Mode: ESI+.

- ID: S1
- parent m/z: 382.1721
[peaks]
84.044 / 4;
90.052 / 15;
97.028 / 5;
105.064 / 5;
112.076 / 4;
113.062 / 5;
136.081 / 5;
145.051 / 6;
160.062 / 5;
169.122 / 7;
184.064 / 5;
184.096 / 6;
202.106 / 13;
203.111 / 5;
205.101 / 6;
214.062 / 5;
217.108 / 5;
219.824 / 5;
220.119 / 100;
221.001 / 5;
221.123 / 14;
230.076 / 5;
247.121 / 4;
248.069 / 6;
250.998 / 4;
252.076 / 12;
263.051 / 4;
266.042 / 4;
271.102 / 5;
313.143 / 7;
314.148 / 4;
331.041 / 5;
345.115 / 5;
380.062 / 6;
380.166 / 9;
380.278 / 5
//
Tentatively CC(C)(COC1OC(CO)C(O)C(O)C1O)C(O)C(=O)NCCC(=O)O or a related isomer (C15H27NO10, [M+H]+). A better scan would help confirm this. Retention time: 73 s.
Peak formulas, by exact mass: 84.044: C4H6NO+ | 97.028: C5H5O2+ | 112.076: C6H10NO+ | 145.051: C6H9O4+ | 160.062: C6H10NO4+ | 169.122: C10H17O2+ | 184.096: C9H14NO3+ | 202.106: C9H16NO4+ | 217.108: C10H17O5+ | 220.119: C9H18NO5+ | 271.102: C9H19O9+
Candidates for C15H27NO10 [M+H]+, with the chance of each: CC(C)(COC1OC(CO)C(O)C(O)C1O)C(O)C(=O)NCCC(=O)O (21%) | something else (79%)

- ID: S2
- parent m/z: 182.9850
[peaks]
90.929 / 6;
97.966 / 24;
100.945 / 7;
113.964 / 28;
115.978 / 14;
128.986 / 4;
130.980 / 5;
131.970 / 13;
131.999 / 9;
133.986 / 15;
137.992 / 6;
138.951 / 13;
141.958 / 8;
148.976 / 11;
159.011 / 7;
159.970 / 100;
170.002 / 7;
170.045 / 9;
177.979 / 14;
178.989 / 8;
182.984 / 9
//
Reads as inorganic or metal-containing ion. Retention time: 71 s.

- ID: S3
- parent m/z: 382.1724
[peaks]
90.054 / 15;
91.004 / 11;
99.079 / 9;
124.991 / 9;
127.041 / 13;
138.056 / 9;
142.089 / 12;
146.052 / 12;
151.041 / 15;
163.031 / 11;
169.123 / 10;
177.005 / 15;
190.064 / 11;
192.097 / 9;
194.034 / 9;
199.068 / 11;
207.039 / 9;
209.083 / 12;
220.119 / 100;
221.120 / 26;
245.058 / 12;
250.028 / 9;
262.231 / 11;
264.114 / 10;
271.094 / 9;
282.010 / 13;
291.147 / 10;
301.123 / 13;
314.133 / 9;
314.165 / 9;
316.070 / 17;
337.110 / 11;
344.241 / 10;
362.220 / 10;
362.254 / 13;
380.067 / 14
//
Tentatively CC(C)(COC1OC(CO)C(O)C(O)C1O)C(O)C(=O)NCCC(=O)O or a related isomer (C15H27NO10, [M+H]+). A better scan would help confirm this. Retention time: 75 s.
Peak formulas, by exact mass: 90.054: C3H8NO2+ | 99.079: C6H11O+ | 138.056: C7H8NO2+ | 169.123: C10H17O2+ | 190.064: C14H8N+ | 220.119: C9H18NO5+ | 337.110: C13H21O10+ loss of C2H7N
Candidates for C15H27NO10 [M+H]+, with the chance of each: CC(C)(COC1OC(CO)C(O)C(O)C1O)C(O)C(=O)NCCC(=O)O (21%) | something else (79%)

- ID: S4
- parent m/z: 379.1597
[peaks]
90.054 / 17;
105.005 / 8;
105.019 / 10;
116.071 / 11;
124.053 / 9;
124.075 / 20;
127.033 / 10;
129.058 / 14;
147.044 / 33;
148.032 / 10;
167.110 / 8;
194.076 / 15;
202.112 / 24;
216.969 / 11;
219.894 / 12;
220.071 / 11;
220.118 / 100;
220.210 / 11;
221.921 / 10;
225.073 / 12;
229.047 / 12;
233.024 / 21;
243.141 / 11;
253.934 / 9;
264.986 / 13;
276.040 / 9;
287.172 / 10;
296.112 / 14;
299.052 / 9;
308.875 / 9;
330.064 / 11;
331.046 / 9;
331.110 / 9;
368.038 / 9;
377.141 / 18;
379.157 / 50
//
Fragments with one fitting formula: 116.071 C5H10NO2+, 90.054 C3H8NO2+. Formula: undetermined. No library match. Retention time: 73 s.

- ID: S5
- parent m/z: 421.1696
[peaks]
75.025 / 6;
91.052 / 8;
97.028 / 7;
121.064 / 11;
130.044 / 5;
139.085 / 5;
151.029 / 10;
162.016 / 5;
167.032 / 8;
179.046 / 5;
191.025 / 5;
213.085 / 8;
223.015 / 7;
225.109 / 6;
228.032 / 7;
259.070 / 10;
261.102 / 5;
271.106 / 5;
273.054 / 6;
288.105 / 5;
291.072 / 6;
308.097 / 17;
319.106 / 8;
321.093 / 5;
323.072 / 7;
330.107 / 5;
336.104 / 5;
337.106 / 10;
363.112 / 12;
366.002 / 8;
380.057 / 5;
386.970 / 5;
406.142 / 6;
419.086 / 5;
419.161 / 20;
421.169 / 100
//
Precursor loses C3H9NO2 to 330.107. Formula: undetermined. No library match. Retention time: 72 s.

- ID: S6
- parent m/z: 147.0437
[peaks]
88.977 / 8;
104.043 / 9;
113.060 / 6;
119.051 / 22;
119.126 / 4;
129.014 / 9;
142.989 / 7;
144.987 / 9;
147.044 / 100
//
Ion formula C9H7O2+; adduct and structure open. A better scan would help confirm this. Retention time: 74 s.

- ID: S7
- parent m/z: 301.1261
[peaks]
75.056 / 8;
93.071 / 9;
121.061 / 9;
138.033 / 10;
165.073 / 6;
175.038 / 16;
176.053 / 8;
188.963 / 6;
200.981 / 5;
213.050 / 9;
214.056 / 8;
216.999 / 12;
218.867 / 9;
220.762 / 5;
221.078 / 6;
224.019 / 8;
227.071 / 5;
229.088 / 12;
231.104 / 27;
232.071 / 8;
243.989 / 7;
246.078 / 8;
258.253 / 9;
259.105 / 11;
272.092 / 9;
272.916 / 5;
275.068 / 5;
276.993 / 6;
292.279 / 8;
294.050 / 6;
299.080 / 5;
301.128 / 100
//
Ion formula probably C14H21O7+. A better scan would help confirm this. Retention time: 73 s.

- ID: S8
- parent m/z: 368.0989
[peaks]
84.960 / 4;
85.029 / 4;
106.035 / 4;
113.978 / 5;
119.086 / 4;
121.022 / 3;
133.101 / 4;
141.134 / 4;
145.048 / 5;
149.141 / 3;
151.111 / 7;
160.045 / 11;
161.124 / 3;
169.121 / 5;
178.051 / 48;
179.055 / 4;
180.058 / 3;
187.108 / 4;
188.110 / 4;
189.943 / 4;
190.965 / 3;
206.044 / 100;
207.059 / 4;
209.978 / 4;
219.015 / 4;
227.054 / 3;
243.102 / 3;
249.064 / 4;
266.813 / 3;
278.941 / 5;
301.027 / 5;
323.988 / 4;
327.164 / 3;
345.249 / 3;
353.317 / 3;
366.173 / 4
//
Ion C16H18NO9+, likely [M+H]+ of C16H17NO9; structure open. A better scan would help confirm this. Retention time: 71 s.
Peak formulas, by exact mass: 119.086: C9H11+ | 145.048: C6H9O4+ | 151.111: C10H15O+ | 178.051: C9H8NO3+ | 206.044: C10H8NO4+
Candidates for C16H17NO9 [M+H]+, with the chance of each: Xanthurenate-8-O-glucoside, O=C(O)c1cc(O)c2cccc(OC3OC(CO)C(O)C(O)C3O)c2n1 (15%) | something else (85%)

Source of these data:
Organism or sample type: Citrus sinensis
MS platform: maXis 4G
Preparation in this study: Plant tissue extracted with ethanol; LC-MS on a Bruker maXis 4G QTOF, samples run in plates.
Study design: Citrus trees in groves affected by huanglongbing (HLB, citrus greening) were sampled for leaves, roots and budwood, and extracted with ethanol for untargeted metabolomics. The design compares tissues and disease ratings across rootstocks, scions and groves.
This injection: genotype: rootstock: Sour Orange; hlb disease rating: 4.5; health: Sick; strain: Parson Brown; material: Leaf
Study: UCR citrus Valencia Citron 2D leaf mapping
